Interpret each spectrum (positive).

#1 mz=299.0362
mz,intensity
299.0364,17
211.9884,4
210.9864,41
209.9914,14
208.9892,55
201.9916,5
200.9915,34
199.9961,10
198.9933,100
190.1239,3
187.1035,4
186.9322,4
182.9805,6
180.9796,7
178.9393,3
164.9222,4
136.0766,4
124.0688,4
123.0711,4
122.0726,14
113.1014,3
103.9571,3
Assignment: No annotation. Retention time: 33 s.

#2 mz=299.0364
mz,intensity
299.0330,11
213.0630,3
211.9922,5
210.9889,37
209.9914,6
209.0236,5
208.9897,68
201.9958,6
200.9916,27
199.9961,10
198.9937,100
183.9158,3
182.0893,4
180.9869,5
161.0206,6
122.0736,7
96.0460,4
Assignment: Unassigned. Retention time: 34 s.

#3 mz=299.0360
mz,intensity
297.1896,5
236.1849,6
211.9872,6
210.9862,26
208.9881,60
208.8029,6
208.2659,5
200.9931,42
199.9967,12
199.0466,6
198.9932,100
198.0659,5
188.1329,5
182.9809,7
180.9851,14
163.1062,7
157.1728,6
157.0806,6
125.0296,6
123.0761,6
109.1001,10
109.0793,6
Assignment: Tentative formulas, best first: C8H15N2O6S2+ 0.10. Retention time: 37 s.

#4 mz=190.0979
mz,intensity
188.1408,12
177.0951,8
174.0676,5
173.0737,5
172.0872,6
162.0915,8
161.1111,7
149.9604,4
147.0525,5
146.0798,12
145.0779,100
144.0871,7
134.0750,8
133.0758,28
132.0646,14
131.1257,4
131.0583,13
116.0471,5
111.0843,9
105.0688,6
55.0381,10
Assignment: Ion C10H12N3O+, likely [M+H]+ of C10H11N3O; structure open. This scan alone may not settle the call. (p = 0.86). Retention time: 41 s.
Fragment ions: 105.0688 C8H9+ loss of C2H3N3O; 133.0758 C8H9N2+ loss of C2H3NO; 145.0779 C9H9N2+ loss of CH3NO; 172.0872 C10H10N3+ loss of H2O; 174.0676 C9H8N3O+ loss of CH4

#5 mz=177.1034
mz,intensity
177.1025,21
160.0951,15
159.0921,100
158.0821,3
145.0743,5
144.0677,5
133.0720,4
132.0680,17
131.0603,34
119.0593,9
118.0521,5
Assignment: Ion formula probably C10H13N2O+. This scan alone may not settle the call. (p = 0.59). Retention time: 52 s.
Fragment ions: 119.0593 C7H7N2+ loss of C3H6O; 131.0603 C8H7N2+ loss of C2H6O; 145.0743 C9H9N2+ loss of CH4O; 159.0921 C10H11N2+ loss of H2O; 177.1025 C10H13N2O+ (precursor)
Possible structures for C10H12N2O [M+H]+ (probability): 3-(1H-benzimidazol-2-yl)propan-1-ol, OCCCc1nc2ccccc2[nH]1 (24%); not listed (76%)

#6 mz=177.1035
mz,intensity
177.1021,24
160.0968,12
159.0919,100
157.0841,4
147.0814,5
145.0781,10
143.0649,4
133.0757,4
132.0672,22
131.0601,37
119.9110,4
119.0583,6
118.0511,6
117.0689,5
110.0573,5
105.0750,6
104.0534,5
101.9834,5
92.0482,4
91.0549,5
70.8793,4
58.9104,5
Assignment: Ion C10H13N2O+, likely [M+H]+ of C10H12N2O; structure open. This scan alone may not settle the call. (p = 0.72). Retention time: 53 s.
Fragment ions: 91.0549 C7H7+ loss of C3H6N2O; 92.0482 C6H6N+ loss of C4H7NO; 117.0689 C9H9+ loss of CH4N2O; 131.0601 C8H7N2+ loss of C2H6O; 133.0757 C8H9N2+ loss of C2H4O; 159.0919 C10H11N2+ loss of H2O; 177.1021 C10H13N2O+ (precursor)
Possible structures for C10H12N2O [M+H]+ (probability): 3-(1H-benzimidazol-2-yl)propan-1-ol, OCCCc1nc2ccccc2[nH]1 (32%); not listed (68%)

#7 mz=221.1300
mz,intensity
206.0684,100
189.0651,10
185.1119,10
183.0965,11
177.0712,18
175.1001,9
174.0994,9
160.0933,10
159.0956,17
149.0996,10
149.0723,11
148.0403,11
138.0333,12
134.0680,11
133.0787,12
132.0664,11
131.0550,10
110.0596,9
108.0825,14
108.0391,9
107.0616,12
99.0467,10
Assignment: Ion formula probably C12H17N2O2+. This scan alone may not settle the call. Much of the strong signal is not assigned to this ion. Retention time: 55 s.

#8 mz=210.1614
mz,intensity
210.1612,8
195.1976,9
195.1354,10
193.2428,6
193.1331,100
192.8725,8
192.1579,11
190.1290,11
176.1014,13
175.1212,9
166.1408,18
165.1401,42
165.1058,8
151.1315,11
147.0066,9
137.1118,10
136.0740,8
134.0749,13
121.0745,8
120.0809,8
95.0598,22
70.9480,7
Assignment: Ion C11H20N3O+, likely [M+H]+ of C11H19N3O; structure open. This scan alone may not settle the call. (p = 0.78). Retention time: 61 s.
Fragment ions: 95.0598 C5H7N2+; 120.0809 C8H10N+ loss of C3H10N2O; 121.0745 C7H9N2+ loss of C4H11NO; 136.0740 C8H10NO+ loss of C3H10N2; 165.1401 C10H17N2+ loss of CH3NO; 175.1212 C11H15N2+ loss of H2O + NH3; 193.1331 C11H17N2O+ loss of NH3; 210.1612 C11H20N3O+ (precursor)

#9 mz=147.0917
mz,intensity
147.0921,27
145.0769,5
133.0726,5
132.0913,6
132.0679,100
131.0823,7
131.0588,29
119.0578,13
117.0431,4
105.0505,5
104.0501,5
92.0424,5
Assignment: [M+H]+ of C9H10N2; best candidate, uncertain: 2-Ethylbenzimidazole, CCc1nc2ccccc2[nH]1. (p = 0.63). Retention time: 62 s.
Fragment ions: 104.0501 C7H6N+ loss of C2H5N; 117.0431 C7H5N2+ loss of C2H6; 131.0588 C8H7N2+ loss of CH4; 147.0921 C9H11N2+ (precursor)
Possible structures for C9H10N2 [M+H]+ (probability): 2-Ethylbenzimidazole, CCc1nc2ccccc2[nH]1 (63%); not listed (37%)

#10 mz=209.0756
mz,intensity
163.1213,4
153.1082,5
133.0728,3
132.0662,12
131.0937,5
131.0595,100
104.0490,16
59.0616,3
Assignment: Tentative formulas, best first: C6H13N2O6+ 0.26. Retention time: 70 s.

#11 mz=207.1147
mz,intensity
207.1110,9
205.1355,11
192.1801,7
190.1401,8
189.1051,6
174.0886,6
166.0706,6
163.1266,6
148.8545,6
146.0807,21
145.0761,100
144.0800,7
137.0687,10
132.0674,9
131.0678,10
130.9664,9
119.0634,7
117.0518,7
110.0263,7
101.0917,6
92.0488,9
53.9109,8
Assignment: Tentative formulas, best first: C9H20O3P+ 0.30. Retention time: 81 s.

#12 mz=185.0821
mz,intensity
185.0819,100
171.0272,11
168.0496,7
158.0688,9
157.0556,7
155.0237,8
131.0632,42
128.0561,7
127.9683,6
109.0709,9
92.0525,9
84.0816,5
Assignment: Ion formula probably C10H9N4+. This scan alone may not settle the call. Retention time: 109 s.

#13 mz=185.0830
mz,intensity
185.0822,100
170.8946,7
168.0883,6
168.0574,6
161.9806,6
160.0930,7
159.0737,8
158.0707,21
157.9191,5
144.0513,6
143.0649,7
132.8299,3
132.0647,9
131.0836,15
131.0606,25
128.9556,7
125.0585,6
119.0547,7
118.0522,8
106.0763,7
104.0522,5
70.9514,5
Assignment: Ion formula probably C10H9N4+. This scan alone may not settle the call. Retention time: 110 s.

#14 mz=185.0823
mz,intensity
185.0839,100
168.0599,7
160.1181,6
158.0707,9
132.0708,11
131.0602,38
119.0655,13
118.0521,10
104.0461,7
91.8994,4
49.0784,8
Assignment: Ion formula probably C10H9N4+. (p = 0.52). Retention time: 112 s.
Fragment ions: 131.0602 C8H7N2+ loss of C2H2N2; 158.0707 C9H8N3+ loss of HCN; 185.0839 C10H9N4+ (precursor)
Possible structures for C10H8N4 [M+H]+ (probability): 2-(1H-pyrazol-3-yl)-1H-benzimidazole, c1ccc2[nH]c(-c3cc[nH]n3)nc2c1 (12%); N#Cc1cnn(-c2ccccc2)c1N (4%); not listed (84%)

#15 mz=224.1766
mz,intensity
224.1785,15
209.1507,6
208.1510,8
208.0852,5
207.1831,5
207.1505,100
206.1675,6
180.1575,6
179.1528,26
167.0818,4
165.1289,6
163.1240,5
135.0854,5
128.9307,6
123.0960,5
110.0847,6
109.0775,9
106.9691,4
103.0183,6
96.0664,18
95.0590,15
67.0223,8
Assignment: Tentative formulas, best first: C12H22N3O+ 0.78. Top candidate: [M+H]+ of C12H21N3O. Assuming C12H22N3O+: fragments: 207.1505 C12H19N2O+, 206.1675 C12H20N3+, 179.1528 C11H19N2+, 165.1289 C11H17O+, 163.1240 C10H15N2+, 109.0775 C6H9N2+, 95.0590 C5H7N2+. Mass differences fit NH3 to 207.1505. Retention time: 118 s.

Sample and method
MS platform: impact
Sample: extract: carbon solid-phase filter; method: injection 20 uL; material: sea surface water
Title: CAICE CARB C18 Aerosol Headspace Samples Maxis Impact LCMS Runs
Keywords: CAICE
